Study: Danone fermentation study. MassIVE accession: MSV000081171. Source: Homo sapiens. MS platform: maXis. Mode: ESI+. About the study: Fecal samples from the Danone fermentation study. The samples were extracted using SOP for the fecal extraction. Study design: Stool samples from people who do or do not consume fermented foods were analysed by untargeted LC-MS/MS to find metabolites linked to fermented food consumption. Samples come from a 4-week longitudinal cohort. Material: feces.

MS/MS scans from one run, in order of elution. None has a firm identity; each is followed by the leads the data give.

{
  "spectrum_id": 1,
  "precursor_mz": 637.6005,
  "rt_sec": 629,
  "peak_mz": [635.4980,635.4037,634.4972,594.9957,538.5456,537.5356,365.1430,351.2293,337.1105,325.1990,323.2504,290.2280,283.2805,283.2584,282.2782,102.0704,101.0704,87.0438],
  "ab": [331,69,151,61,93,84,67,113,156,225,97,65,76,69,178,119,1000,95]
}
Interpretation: Reads as inorganic or metal-containing ion. A better scan would help confirm this. (p = 0.78)

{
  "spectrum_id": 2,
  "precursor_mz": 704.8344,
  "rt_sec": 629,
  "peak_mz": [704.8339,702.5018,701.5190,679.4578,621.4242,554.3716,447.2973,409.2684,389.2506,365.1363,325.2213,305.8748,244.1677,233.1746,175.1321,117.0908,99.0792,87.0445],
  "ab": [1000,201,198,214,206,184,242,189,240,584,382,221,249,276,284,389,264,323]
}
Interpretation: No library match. No confident formula. By mass alone: 117.0908 C6H13O2+, 87.0445 C4H7O2+.

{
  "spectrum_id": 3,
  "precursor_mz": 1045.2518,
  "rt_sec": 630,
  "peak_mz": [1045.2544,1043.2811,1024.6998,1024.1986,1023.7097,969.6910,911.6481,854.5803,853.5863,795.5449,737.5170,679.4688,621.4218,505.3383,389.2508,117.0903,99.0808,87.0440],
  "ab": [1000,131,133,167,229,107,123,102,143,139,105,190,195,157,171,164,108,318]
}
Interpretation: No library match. No confident formula. By mass alone: 99.0808 C6H11O+, 87.0440 C4H7O2+.

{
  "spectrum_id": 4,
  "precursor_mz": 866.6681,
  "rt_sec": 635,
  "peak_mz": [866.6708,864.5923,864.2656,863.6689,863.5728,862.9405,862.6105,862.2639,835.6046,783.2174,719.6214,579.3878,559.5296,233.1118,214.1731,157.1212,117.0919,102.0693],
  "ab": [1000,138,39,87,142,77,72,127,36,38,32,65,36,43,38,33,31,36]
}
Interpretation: Tentative composition C48H93NNaO10+. Another ion of the same compound would help confirm this.

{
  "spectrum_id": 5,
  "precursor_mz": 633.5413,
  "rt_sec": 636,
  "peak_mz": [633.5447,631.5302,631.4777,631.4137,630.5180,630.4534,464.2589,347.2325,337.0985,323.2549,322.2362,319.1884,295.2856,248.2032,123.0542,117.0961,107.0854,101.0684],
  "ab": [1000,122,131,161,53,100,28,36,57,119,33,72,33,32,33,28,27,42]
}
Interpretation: Tentative composition C38H74NaO5+. Another ion of the same compound would help confirm this.

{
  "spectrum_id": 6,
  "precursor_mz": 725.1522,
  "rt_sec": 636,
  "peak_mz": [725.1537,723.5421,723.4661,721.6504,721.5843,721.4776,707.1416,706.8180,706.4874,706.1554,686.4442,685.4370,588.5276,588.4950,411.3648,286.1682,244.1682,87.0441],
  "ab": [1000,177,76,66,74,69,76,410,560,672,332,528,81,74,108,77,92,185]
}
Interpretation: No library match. No confident formula. Precursor loses H2O to 707.1416. By mass alone: 87.0441 C4H7O2+.

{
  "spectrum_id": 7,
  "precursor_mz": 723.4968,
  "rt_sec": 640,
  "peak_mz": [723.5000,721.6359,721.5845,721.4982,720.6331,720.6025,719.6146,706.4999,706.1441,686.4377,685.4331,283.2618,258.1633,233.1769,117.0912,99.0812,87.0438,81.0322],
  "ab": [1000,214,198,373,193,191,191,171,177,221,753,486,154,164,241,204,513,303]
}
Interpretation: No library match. No confident formula. By mass alone: 117.0912 C6H13O2+, 87.0438 C4H7O2+.

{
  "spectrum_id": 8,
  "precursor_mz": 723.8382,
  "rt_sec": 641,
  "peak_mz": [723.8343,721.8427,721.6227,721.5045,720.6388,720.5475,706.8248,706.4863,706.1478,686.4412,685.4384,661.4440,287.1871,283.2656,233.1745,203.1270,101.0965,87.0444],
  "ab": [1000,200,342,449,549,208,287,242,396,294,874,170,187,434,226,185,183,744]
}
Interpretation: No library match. No confident formula. By mass alone: 101.0965 C6H13O+, 87.0444 C4H7O2+.

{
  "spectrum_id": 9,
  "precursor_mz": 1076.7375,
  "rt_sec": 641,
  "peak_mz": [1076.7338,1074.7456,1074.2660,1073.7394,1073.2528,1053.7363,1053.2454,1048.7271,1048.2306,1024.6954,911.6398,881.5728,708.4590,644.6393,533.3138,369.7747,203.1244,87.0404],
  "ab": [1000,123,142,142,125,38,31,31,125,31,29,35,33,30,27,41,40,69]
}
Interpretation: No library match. No confident formula.

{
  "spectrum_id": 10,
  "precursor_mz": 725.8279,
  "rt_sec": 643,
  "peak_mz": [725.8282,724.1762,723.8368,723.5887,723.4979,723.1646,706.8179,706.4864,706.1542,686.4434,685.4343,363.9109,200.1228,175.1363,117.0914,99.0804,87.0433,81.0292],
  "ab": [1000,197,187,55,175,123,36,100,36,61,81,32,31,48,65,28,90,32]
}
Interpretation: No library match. No confident formula. By mass alone: 117.0914 C6H13O2+, 99.0804 C6H11O+, 87.0433 C4H7O2+.

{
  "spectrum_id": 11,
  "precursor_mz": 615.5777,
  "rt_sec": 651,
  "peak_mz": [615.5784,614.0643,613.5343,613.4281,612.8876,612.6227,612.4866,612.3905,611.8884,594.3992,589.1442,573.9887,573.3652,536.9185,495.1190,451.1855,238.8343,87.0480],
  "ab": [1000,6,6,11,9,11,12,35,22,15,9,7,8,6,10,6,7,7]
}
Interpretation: Tentative composition C38H76N2NaO2+. Another ion of the same compound would help confirm this.

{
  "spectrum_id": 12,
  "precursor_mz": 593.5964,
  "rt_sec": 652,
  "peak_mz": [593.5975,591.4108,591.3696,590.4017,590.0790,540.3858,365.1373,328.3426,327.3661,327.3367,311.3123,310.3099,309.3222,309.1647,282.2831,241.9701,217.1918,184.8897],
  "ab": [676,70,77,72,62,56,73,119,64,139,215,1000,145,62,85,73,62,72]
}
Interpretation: Main product ions: 327.3367 C20H43N2O+, 310.3099 C20H40NO+. [M+H]+ of C38H76N2O2; a weak lead is CCCCCCCCCCCCCCCCCC(=O)NCCNC(=O)CCCCCCCCCCCCCCCCC or something close to it. Likely class: Fatty Acyls. (p = 0.68).
Chance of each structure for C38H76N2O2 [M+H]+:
0.68 CCCCCCCCCCCCCCCCCC(=O)NCCNC(=O)CCCCCCCCCCCCCCCCC
0.32 none of these

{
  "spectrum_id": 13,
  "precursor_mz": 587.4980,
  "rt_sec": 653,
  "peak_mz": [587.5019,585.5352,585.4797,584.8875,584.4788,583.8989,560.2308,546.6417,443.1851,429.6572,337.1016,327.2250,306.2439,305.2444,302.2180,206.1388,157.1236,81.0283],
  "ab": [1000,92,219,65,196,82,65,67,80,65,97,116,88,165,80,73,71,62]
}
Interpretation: Tentative composition C36H68NaO4+. Another ion of the same compound would help confirm this.

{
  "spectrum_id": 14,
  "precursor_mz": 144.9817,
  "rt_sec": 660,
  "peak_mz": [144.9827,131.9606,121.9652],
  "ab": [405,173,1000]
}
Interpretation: Reads as inorganic or metal-containing ion. (p = 0.80)

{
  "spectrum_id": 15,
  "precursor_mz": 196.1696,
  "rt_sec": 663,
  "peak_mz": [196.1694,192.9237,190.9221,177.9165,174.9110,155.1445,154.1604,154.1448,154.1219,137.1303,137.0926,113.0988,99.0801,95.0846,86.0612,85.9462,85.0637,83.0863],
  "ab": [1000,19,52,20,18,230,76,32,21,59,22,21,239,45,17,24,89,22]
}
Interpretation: Composition C12H22NO+; not identified further. A better scan would help confirm this.

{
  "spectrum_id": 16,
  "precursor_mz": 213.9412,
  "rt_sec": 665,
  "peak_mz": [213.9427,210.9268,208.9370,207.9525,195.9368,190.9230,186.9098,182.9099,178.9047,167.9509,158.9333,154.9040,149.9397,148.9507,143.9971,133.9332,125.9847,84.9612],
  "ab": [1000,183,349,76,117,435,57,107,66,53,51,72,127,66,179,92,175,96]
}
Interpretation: Reads as inorganic or metal-containing ion. (p = 0.65)

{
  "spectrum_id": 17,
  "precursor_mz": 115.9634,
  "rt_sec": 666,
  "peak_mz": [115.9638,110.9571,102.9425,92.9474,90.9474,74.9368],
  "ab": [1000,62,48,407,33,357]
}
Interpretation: Reads as inorganic or metal-containing ion. (p = 0.80)

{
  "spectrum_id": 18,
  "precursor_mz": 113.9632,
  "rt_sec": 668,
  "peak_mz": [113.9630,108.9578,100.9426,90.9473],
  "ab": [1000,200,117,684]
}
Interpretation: Reads as inorganic or metal-containing ion. (p = 0.80)

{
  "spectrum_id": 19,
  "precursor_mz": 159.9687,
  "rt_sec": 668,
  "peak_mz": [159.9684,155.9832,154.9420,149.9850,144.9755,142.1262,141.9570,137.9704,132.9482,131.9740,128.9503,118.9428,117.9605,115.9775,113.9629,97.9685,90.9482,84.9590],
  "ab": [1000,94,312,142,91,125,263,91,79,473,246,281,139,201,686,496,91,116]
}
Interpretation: Reads as inorganic or metal-containing ion. (p = 0.65)

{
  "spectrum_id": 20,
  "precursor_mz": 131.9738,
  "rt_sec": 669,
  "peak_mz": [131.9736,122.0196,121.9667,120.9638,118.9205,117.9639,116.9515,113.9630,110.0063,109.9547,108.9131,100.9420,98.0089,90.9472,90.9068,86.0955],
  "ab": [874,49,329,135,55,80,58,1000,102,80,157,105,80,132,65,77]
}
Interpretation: Reads as inorganic or metal-containing ion. (p = 0.80)

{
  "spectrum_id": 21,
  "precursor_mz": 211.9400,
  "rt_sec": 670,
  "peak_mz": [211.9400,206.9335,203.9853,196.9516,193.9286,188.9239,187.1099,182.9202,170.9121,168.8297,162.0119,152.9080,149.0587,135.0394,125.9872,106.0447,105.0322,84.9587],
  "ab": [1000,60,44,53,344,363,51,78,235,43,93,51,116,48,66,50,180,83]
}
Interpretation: Reads as inorganic or metal-containing ion. (p = 0.65)

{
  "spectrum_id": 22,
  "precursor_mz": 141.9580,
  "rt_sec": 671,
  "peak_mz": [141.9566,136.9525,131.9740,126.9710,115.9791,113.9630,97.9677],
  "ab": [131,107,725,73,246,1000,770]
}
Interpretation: Reads as inorganic or metal-containing ion. (p = 0.80)

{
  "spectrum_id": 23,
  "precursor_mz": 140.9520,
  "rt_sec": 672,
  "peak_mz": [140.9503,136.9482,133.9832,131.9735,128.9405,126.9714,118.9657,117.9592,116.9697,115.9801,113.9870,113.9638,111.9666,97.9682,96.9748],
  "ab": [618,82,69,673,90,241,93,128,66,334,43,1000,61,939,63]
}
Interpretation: Reads as inorganic or metal-containing ion. (p = 0.80)

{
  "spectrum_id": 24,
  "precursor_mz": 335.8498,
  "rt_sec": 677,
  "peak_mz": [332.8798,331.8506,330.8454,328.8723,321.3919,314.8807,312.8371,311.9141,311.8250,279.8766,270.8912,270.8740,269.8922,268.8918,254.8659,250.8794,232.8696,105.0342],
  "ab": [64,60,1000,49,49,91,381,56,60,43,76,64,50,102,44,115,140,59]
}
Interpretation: Reads as inorganic or metal-containing ion. (p = 0.65)

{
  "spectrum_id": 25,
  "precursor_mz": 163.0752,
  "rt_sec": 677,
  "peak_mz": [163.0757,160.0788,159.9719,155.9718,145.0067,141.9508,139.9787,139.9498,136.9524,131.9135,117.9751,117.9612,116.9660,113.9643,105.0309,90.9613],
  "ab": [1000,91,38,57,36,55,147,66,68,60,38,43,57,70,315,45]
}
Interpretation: Tentative composition C10H11O2+.
